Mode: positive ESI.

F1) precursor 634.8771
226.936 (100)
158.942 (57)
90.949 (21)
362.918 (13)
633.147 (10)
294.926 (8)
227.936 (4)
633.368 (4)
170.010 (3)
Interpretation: Reads as inorganic or metal-containing ion. RT = 638 s

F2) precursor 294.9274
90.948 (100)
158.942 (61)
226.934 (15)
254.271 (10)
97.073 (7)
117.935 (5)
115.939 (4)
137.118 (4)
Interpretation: Reads as inorganic or metal-containing ion. RT = 651 s

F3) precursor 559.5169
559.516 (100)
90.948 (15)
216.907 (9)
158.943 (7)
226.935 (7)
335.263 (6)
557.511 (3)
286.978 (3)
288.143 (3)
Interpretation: Reads as inorganic or metal-containing ion. RT = 652 s

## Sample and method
Species: Cyanobacteria
MS platform: maXis
Run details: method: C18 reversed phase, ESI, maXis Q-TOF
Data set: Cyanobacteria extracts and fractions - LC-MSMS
